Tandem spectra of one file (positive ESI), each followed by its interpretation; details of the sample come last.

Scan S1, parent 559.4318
57.069 ... 76 C4H9+ / 67.054 ... 59 C5H7+ / 81.069 ... 47 C6H9+ / 104.106 ... 87 / 121.100 ... 38 C9H13+ /
287.036 ... 44 / 305.041 ... 48 / 316.156 ... 37 / 559.432 ... 1000 C33H60NaO5+ (precursor)
Best ion formula, uncertain: C33H60NaO5+. RT 17.6 min.

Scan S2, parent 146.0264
51.940 ... 92 / 55.054 ... 81 C4H7+ (loss of CHNO2S) / 55.934 ... 83 / 56.049 ... 223 C3H6N+ (loss of C2H2O2S) / 56.964 ... 44 /
57.033 ... 66 C3H5O+ (loss of C2H3NOS) / 58.065 ... 145 C3H8N+ (loss of C2O2S) / 58.995 ... 392 C2H3S+ (loss of C3H5NO2) / 61.010 ... 118 C2H5S+ (loss of C3H3NO2) / 70.065 ... 115 C4H8N+ (loss of CO2S) /
71.048 ... 48 C4H7O+ (loss of CHNOS) / 72.044 ... 71 C3H6NO+ (loss of C2H2OS) / 72.052 ... 49 / 72.080 ... 89 / 74.059 ... 52 C3H8NO+ (loss of C2OS) /
81.033 ... 64 C5H5O+ (loss of H3NOS) / 82.064 ... 232 C5H8N+ (loss of O2S) / 83.048 ... 48 C5H7O+ (loss of HNOS) / 86.059 ... 110 C4H8NO+ (loss of COS) / 86.989 ... 127 C3H3OS+ (loss of C2H5NO) /
88.021 ... 1000 C3H6NS+ (loss of C2H2O2) / 88.075 ... 134 / 91.054 ... 254 / 98.059 ... 48 C5H8NO+ (loss of OS) / 100.021 ... 152 C4H6NS+ (loss of CH2O2) /
100.047 ... 96 / 100.075 ... 333 / 100.111 ... 161 / 102.054 ... 84 C4H8NO2+ (loss of CS) / 117.056 ... 88 /
118.031 ... 514 C4H8NOS+ (loss of CO) / 118.064 ... 378 / 128.069 ... 57 / 131.072 ... 51 / 144.080 ... 90 /
146.026 ... 123 C5H8NO2S+ (precursor)
C5H8NO2S+; most likely C5H7NO2S as [M+H]+. No structure assigned. RT 17.6 min.
Chance of each structure for C5H7NO2S [M+H]+: 2-oxo-2-(1,3-thiazolidin-4-yl)acetaldehyde, O=CC(=O)C1CSCN1, p=0.06; 2-oxo-2-(1,3-thiazolidin-5-yl)acetaldehyde, O=CC(=O)C1CNCS1, p=0.06; something else, p=0.88

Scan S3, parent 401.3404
55.054 ... 70 C4H7+ / 57.070 ... 90 C4H9+ / 67.054 ... 73 C5H7+ / 69.069 ... 114 C5H9+ / 71.086 ... 71 C5H11+ /
80.947 ... 178 / 81.069 ... 241 C6H9+ / 82.944 ... 70 / 83.085 ... 105 C6H11+ / 93.070 ... 89 C7H9+ /
95.085 ... 258 C7H11+ / 97.101 ... 76 C7H13+ / 107.085 ... 97 C8H11+ / 107.966 ... 67 / 109.100 ... 124 C8H13+ /
119.085 ... 81 C9H11+ / 121.101 ... 69 C9H13+ / 123.079 ... 66 C8H11O+ / 123.116 ... 60 C9H15+ / 135.116 ... 108 C10H15+ /
147.115 ... 68 C11H15+ / 159.116 ... 94 C12H15+ / 161.095 ... 72 C11H13O+ / 163.026 ... 63 / 175.111 ... 159 C12H15O+ /
188.110 ... 64 / 213.807 ... 66 / 213.830 ... 58 / 225.162 ... 56 / 365.326 ... 66 /
383.331 ... 161 / 401.341 ... 1000 C27H45O2+ (precursor)
[M+H]+ of C27H44O2; a weak lead is 7-Oxocholesterol, CC(C)CCCC(C)C1CCC2C3C(=O)C=C4CC(O)CCC4(C)C3CCC12C or something close to it. Likely class: Steroids and steroid derivatives. RT 17.7 min.

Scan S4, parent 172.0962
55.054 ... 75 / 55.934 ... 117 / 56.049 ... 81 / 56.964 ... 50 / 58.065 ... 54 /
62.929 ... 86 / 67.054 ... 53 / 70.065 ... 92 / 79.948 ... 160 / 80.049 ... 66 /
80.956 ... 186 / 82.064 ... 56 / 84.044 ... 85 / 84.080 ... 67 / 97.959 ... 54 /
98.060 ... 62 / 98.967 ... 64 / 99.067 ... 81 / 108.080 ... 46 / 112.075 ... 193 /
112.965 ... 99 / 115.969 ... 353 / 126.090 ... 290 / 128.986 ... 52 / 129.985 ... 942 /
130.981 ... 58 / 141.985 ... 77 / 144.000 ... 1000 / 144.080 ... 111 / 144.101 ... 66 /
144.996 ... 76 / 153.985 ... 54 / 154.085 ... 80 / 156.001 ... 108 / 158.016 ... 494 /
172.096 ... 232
Composition C8H14NO3+; not identified further. Some main peaks are unassigned, so the spectrum may be mixed. RT 18.2 min.

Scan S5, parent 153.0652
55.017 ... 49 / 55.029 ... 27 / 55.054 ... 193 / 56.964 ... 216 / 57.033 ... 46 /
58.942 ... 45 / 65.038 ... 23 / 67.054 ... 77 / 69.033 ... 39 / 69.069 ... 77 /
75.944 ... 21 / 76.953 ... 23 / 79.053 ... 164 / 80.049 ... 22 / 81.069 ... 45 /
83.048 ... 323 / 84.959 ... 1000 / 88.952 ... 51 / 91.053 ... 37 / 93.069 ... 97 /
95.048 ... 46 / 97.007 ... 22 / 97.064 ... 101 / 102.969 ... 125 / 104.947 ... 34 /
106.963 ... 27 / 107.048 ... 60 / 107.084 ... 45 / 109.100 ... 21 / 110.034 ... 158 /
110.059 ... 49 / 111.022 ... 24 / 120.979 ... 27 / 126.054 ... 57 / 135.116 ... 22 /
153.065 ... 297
Best ion formula, uncertain: C7H9N2O2+. This spectrum alone may not be enough to confirm it. Some main peaks are unassigned, so the spectrum may be mixed. RT 19.8 min.

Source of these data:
Sample origin: Homo sapiens
Instrument: Orbitrap Fusion Lumos
Study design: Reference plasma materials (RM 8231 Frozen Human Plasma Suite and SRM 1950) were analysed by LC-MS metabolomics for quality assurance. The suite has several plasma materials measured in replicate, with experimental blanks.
Method: C18 HSS T3, positive mode
Material: plasma (NIST RM 8231 suite)
Group: suite 1 material C
Extract: cold ethanol protein precipitation
Title: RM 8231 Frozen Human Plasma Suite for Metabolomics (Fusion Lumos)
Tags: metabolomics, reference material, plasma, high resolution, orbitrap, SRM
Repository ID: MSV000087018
